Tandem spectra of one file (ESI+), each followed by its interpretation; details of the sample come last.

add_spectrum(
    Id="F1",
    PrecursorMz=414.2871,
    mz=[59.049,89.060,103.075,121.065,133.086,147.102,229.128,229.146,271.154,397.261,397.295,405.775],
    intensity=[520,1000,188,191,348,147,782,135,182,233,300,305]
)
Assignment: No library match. No formula scored well. Neutral losses: NH3 to 397.261. Fragments with one fitting formula: 147.102 C7H15O3+, 133.086 C6H13O3+, 121.065 C8H9O+, 103.075 C5H11O2+, 89.060 C4H9O2+, 59.049 C3H7O+. Often a marker: 133.086 (polyethylene glycol unit), 89.060 (polyethylene glycol unit); isomers are possible. Energy setting: 30.

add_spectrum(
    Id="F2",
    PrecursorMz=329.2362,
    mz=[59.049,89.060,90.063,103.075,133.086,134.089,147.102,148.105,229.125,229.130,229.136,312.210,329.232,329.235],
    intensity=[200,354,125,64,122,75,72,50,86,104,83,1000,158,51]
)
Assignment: The ion is C14H34NO7+. The selected precursor is its M+1 isotope peak. Energy setting: 30.

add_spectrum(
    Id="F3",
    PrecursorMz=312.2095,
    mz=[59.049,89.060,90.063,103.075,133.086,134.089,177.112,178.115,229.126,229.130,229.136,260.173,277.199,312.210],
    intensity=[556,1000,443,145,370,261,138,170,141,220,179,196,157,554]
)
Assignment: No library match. No formula scored well. Fragments with one fitting formula: 103.075 C5H11O2+, 89.060 C4H9O2+, 59.049 C3H7O+. Often a marker: 89.060 (polyethylene glycol unit); isomers are possible. Energy setting: 30.

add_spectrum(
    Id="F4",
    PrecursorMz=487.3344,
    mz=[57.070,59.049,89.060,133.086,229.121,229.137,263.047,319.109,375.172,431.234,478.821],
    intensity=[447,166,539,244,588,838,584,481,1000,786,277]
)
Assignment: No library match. No formula scored well. Fragments with one fitting formula: 133.086 C6H13O3+, 89.060 C4H9O2+, 59.049 C3H7O+, 57.070 C4H9+. Often a marker: 133.086 (polyethylene glycol unit), 89.060 (polyethylene glycol unit); isomers are possible. Energy setting: 30.

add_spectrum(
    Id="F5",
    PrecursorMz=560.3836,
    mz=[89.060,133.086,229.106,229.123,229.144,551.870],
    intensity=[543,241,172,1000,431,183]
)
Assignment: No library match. No formula scored well. Fragments with one fitting formula: 133.086 C6H13O3+, 89.060 C4H9O2+. Often a marker: 133.086 (polyethylene glycol unit), 89.060 (polyethylene glycol unit); isomers are possible. Energy setting: 30.

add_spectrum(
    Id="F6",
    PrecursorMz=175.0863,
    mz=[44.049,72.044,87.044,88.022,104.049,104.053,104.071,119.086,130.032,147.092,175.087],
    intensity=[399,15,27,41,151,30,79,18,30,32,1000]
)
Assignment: C10H11N2O+; most likely C10H10N2O as [M+H]+. No structure assigned. Energy setting: 30.
Structure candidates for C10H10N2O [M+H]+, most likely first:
  1-methyl-2-phenylimidazol-4-ol, Cn1cc(O)nc1-c1ccccc1: 0.13
  6-Phenyl-2,3,4,5-tetrahydropyridazin-3-one, O=C1CCC(c2ccccc2)=NN1: 0.05
  none of these: 0.82
Assigned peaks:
  175.087: C10H11N2O+ precursor
  147.092: C9H11N2+ (loss of CO)
  119.086: C9H11+ (loss of CN2O)
  104.049: C7H6N+ (loss of C3H5NO)
  44.049: C2H6N+

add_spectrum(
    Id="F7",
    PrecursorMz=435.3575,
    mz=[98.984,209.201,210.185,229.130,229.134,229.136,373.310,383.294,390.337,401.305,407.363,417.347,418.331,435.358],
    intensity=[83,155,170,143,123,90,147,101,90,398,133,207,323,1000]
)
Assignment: Tentative composition C26H47N2O3+. Energy setting: 30.
Structure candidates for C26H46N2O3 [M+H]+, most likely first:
  CC(CCC(=O)NCCN)C1CCC2C3C(O)CC4CC(O)CCC4(C)C3CCC12C: 0.19
  none of these: 0.81
Assigned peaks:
  435.358: C26H47N2O3+ precursor
  418.331: C26H44NO3+ (loss of NH3)
  417.347: C26H45N2O2+ (loss of H2O)
  407.363: C25H47N2O2+ (loss of CO)
  390.337: C25H44NO2+ (loss of CH3NO)
  373.310: C25H41O2+ (loss of CH6N2O)
  210.185: C13H24NO+
  209.201: C13H25N2+

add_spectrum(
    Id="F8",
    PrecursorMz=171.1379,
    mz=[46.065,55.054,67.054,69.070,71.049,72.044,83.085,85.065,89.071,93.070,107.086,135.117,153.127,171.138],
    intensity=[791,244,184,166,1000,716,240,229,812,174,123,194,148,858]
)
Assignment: Probably FA 10:1, C10H18O2, as [M+H]+. Energy setting: 30.
Assigned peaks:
  171.138: C10H19O2+ precursor
  153.127: C10H17O+ (loss of H2O)
  135.117: C10H15+ (loss of 2 H2O)
  107.086: C8H11+ (loss of C2H8O2)
  93.070: C7H9+ (loss of C3H10O2)
  85.065: C5H9O+ (loss of C5H10O)
  83.085: C6H11+ (loss of C4H8O2)
  71.049: C4H7O+
  69.070: C5H9+
  67.054: C5H7+
  55.054: C4H7+

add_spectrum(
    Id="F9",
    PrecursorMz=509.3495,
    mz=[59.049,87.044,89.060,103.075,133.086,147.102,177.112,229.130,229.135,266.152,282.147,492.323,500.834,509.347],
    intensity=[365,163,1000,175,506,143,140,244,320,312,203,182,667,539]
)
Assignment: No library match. No formula scored well. Neutral losses: NH3 to 492.323. Fragments with one fitting formula: 147.102 C7H15O3+, 133.086 C6H13O3+, 103.075 C5H11O2+, 89.060 C4H9O2+, 87.044 C4H7O2+, 59.049 C3H7O+. Often a marker: 133.086 (polyethylene glycol unit), 89.060 (polyethylene glycol unit); isomers are possible. Energy setting: 30.

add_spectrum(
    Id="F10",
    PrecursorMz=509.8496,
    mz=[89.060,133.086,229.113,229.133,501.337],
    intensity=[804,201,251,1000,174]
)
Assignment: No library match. No formula scored well. Fragments with one fitting formula: 133.086 C6H13O3+, 89.060 C4H9O2+. Often a marker: 133.086 (polyethylene glycol unit), 89.060 (polyethylene glycol unit); isomers are possible. Energy setting: 30.

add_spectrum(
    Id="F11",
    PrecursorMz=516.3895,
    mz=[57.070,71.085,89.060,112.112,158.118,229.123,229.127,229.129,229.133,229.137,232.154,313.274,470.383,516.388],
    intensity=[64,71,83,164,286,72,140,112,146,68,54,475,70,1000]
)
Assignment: Tentative composition C28H54NO7+. The call may need more than this one scan. Energy setting: 30.
Assigned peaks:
  516.388: C28H54NO7+ precursor
  470.383: C27H52NO5+ (loss of CH2O2)
  313.274: C19H37O3+
  232.154: C11H22NO4+
  158.118: C8H16NO2+
  71.085: C5H11+
  57.070: C4H9+

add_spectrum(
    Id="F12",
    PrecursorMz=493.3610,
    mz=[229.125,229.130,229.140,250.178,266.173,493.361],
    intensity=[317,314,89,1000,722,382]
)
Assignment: Tentative composition C26H50N2NaO5+. Energy setting: 30.
Assigned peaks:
  493.361: C26H50N2NaO5+ precursor
  266.173: C13H25NNaO3+
  250.178: C13H25NNaO2+

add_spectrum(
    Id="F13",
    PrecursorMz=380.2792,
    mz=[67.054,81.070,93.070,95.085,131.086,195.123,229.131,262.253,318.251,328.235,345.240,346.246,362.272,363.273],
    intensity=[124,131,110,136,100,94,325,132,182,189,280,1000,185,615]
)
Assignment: Tentative composition C22H38NO4+. Energy setting: 30.

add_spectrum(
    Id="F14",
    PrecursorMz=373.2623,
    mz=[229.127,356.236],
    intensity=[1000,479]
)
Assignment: The ion is C16H38NO8+. The selected precursor is its M+1 isotope peak. Energy setting: 30.

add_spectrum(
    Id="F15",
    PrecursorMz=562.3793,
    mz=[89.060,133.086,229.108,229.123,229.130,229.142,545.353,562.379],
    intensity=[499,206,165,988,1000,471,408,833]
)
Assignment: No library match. No formula scored well. Neutral losses: NH3 to 545.353. Fragments with one fitting formula: 133.086 C6H13O3+, 89.060 C4H9O2+. Often a marker: 133.086 (polyethylene glycol unit), 89.060 (polyethylene glycol unit); isomers are possible. Energy setting: 30.

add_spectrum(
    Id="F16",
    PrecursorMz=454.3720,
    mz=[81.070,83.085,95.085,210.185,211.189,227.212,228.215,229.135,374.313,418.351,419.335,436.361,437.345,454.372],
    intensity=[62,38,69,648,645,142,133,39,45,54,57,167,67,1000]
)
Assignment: Tentative composition C26H49N2O4+. The selected precursor is its M+1 isotope peak. Energy setting: 30.

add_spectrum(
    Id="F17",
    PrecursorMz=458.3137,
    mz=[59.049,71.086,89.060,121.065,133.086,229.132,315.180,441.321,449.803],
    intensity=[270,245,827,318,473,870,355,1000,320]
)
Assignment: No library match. No formula scored well. Fragments with one fitting formula: 133.086 C6H13O3+, 121.065 C8H9O+, 89.060 C4H9O2+, 71.086 C5H11+, 59.049 C3H7O+. Often a marker: 133.086 (polyethylene glycol unit), 89.060 (polyethylene glycol unit); isomers are possible. Energy setting: 30.

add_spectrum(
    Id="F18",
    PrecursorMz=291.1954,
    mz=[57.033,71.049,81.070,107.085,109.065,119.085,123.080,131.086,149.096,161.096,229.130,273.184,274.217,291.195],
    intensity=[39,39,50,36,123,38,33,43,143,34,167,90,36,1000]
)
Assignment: The ion is C18H27O3+. Energy setting: 30.
Assigned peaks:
  291.195: C18H27O3+ precursor
  273.184: C18H25O2+ (loss of H2O)
  161.096: C11H13O+
  149.096: C10H13O+
  131.086: C10H11+
  123.080: C8H11O+
  119.085: C9H11+
  109.065: C7H9O+
  107.085: C8H11+
  81.070: C6H9+
  71.049: C4H7O+
  57.033: C3H5O+

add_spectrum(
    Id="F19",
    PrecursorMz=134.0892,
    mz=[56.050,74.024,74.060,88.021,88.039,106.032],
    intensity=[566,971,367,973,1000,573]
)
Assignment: The ion is C6H13O3+. The selected precursor is its M+1 isotope peak. Energy setting: 30.

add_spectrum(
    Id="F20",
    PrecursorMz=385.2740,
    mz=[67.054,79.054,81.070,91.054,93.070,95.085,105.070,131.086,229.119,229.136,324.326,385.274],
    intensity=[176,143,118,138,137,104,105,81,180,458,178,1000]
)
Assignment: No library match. No formula scored well. Fragments with one fitting formula: 131.086 C10H11+, 105.070 C8H9+, 95.085 C7H11+, 93.070 C7H9+, 91.054 C7H7+, 81.070 C6H9+, 79.054 C6H7+, 67.054 C5H7+. Often a marker: 91.054 (benzyl or tropylium); isomers are possible. Energy setting: 30.

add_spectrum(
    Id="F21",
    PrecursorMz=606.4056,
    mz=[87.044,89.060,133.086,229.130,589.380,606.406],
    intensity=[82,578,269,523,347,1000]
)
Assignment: Tentative composition C27H60NO13+. Energy setting: 30.
Assigned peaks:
  606.406: C27H60NO13+ precursor
  589.380: C27H57O13+ (loss of NH3)
  133.086: C6H13O3+
  89.060: C4H9O2+
  87.044: C4H7O2+

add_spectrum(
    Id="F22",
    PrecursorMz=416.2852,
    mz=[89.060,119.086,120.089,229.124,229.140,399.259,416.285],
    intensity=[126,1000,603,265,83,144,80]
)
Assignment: Tentative composition C18H42NO9+. The call may need more than this one scan. Energy setting: 30.
Structure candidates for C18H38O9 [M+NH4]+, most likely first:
  3,6,9,12,15,18,21,24-octaoxahexacosan-1-ol, CCOCCOCCOCCOCCOCCOCCOCCOCCO: 0.30
  OCCOCCOCCOCCCCOCCOCCOCCOCCO: 0.04
  none of these: 0.66
Assigned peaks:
  416.285: C18H42NO9+ precursor
  399.259: C18H39O9+ (loss of NH3)
  119.086: C9H11+
  89.060: C4H9O2+

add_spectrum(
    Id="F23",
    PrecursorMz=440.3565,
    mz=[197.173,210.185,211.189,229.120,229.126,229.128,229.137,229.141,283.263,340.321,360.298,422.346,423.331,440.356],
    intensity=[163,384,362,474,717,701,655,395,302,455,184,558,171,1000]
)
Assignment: The ion is C25H47N2O4+. The selected precursor is its M+1 isotope peak. Energy setting: 30.

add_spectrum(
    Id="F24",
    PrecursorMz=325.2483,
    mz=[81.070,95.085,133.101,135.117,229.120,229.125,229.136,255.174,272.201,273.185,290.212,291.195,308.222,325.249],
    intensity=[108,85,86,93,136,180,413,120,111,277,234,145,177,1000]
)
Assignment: The ion is C18H33N2O3+. Energy setting: 30.
Assigned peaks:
  325.249: C18H33N2O3+ precursor
  308.222: C18H30NO3+ (loss of NH3)
  290.212: C18H28NO2+ (loss of H2O + NH3)
  272.201: C18H26NO+ (loss of 2 H2O + NH3)
  135.117: C10H15+
  133.101: C10H13+
  95.085: C7H11+
  81.070: C6H9+

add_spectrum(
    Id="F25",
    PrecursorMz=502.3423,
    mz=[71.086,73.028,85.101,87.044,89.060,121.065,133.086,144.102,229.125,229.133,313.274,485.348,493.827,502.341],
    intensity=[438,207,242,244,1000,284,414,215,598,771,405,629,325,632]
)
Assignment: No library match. No formula scored well. Fragments with one fitting formula: 144.102 C7H14NO2+, 133.086 C6H13O3+, 121.065 C8H9O+, 89.060 C4H9O2+, 87.044 C4H7O2+, 85.101 C6H13+, 73.028 C3H5O2+, 71.086 C5H11+. Often a marker: 133.086 (polyethylene glycol unit), 89.060 (polyethylene glycol unit); isomers are possible. Energy setting: 30.

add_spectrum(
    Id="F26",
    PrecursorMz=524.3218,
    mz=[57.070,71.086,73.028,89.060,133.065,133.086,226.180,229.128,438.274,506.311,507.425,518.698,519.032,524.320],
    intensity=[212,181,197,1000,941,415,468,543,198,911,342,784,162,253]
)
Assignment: Tentative composition C28H46NO8+. Energy setting: 30.
Assigned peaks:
  524.320: C28H46NO8+ precursor
  506.311: C28H44NO7+ (loss of H2O)
  226.180: C13H24NO2+
  133.065: C9H9O+
  73.028: C3H5O2+
  71.086: C5H11+
  57.070: C4H9+

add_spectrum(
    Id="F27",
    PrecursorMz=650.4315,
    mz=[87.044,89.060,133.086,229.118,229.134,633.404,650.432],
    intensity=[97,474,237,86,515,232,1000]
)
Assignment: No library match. No formula scored well. Neutral losses: NH3 to 633.404. Fragments with one fitting formula: 133.086 C6H13O3+, 89.060 C4H9O2+, 87.044 C4H7O2+. Often a marker: 133.086 (polyethylene glycol unit), 89.060 (polyethylene glycol unit); isomers are possible. Energy setting: 30.

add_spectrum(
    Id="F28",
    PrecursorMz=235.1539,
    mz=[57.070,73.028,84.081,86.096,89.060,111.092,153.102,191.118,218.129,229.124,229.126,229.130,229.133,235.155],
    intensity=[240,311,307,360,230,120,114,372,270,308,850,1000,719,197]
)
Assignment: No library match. No formula scored well. Fragments with one fitting formula: 153.102 C8H13N2O+, 111.092 C6H11N2+, 89.060 C4H9O2+, 86.096 C5H12N+, 84.081 C5H10N+, 73.028 C3H5O2+, 57.070 C4H9+. Often a marker: 89.060 (polyethylene glycol unit), 86.096 (leucine or isoleucine immonium), 84.081 (lysine or pipecolate immonium); isomers are possible. Energy setting: 30.

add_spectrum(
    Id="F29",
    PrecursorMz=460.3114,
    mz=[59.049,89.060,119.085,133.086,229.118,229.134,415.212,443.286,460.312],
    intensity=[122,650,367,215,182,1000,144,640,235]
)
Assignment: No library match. No formula scored well. Neutral losses: NH3 to 443.286. Fragments with one fitting formula: 133.086 C6H13O3+, 119.085 C9H11+, 89.060 C4H9O2+, 59.049 C3H7O+. Often a marker: 133.086 (polyethylene glycol unit), 89.060 (polyethylene glycol unit); isomers are possible. Energy setting: 30.
